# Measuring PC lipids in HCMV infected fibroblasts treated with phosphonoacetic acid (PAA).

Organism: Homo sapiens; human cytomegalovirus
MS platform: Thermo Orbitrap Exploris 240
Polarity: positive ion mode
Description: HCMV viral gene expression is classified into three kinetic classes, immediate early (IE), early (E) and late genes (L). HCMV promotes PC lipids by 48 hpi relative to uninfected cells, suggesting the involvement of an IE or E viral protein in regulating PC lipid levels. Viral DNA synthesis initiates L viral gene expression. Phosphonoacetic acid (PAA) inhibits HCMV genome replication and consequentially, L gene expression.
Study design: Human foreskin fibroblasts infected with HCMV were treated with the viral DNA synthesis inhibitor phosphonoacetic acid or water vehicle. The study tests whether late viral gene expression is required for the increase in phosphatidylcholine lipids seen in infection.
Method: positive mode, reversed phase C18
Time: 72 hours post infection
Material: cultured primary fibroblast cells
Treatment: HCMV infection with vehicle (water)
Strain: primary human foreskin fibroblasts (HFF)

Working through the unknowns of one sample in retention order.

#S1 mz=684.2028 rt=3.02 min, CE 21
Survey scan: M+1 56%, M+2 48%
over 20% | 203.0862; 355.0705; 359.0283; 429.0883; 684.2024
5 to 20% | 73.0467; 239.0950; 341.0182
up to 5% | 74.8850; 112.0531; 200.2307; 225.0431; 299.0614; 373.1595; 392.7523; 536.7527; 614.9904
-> Reads as siloxane background ion.

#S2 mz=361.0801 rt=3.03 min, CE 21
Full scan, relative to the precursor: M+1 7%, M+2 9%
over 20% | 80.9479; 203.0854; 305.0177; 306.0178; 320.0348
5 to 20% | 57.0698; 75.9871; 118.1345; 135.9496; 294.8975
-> Reads as metal adduct ion. A better scan would help confirm this.

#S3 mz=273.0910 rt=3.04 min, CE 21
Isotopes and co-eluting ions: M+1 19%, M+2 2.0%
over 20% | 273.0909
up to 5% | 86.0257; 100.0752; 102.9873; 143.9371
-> Tentative composition C19H13O2+. A better scan would help confirm this.

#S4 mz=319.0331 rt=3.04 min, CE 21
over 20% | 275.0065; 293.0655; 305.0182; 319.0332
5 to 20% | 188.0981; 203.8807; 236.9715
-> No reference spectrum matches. Candidate ion formulas, none certain: C12H16ClN2O2S2+ 0.18.

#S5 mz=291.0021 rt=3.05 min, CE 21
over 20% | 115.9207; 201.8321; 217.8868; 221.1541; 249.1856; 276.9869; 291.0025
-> Reads as inorganic or metal-containing ion. The spectrum may be mixed.

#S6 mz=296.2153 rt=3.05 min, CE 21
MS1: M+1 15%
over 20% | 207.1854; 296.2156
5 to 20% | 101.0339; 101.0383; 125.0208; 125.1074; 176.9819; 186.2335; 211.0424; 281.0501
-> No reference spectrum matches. Candidate ion formulas, none certain: C16H30N3S+ 0.40.

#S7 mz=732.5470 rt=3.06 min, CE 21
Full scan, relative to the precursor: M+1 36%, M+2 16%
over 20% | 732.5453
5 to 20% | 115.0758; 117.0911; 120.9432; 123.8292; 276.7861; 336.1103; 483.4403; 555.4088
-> Tentative composition C36H78NO13+. A better scan would help confirm this.

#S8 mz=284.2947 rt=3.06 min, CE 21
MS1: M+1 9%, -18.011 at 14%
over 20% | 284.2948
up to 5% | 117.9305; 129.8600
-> Ion formula C18H38NO+; adduct and structure open. A better scan would help confirm this.

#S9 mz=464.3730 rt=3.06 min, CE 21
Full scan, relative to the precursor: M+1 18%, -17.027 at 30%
over 20% | 74.0964 [C4H12N+]; 130.0772 [C10H10+•]
5 to 20% | 54.0811; 110.1280; 129.1187; 129.9213
-> Tentative composition C28H50NO4+. A better scan would help confirm this.

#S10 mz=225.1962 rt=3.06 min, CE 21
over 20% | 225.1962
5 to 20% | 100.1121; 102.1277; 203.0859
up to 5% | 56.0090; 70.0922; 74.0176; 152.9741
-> Tentative composition C13H25N2O+.

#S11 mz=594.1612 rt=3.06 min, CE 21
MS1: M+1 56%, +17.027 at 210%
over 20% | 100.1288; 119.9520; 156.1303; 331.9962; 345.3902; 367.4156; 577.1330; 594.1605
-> Tentative composition C30H28NO12+. A better scan would help confirm this.

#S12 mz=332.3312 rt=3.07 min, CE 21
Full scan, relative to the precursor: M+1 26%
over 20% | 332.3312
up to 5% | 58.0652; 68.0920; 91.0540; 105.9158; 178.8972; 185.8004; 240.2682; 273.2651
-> Tentatively Benzyl-dimethyl-tetradecylammonium, CCCCCCCCCCCCCC[N+](C)(C)Cc1ccccc1 or a related isomer (C23H42N, [M]+).

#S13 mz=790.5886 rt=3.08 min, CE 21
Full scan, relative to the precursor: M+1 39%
over 20% | 203.0849 [C16H11+]; 790.5908 [C39H84NO14+ (precursor)]
5 to 20% | 99.1349; 99.9385; 103.9859; 117.0911 [C6H13O2+]; 175.1331 [C9H19O3+]; 246.1708 [C12H24NO4+]; 338.0226; 530.1138; 587.8348; 615.9083; 651.3925; 668.5177
-> [M+NH4]+ of C39H80O14, probably CC(O)COC(C)COC(C)COC(C)COC(C)COC(C)COC(C)COC(C)COC(C)COC(C)COC(C)COC(C)COC(C)CO. Class: Organooxygen compounds. A better scan would help confirm this.
Structure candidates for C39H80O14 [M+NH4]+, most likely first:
  CC(O)COC(C)COC(C)COC(C)COC(C)COC(C)COC(C)COC(C)COC(C)COC(C)COC(C)COC(C)COC(C)CO, p=71%
  other, p=29%

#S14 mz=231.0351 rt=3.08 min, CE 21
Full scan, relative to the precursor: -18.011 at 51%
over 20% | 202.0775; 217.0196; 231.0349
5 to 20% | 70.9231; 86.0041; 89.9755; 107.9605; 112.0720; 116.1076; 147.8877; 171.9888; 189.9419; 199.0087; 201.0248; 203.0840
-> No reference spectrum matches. No formula scored well. Precursor loses CH2O to 201.0248, CH4O to 199.0087.

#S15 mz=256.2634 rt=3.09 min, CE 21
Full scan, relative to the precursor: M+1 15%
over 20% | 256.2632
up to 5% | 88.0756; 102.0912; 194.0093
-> C16H34NO+; most likely C16H33NO as [M+H]+. No structure assigned.
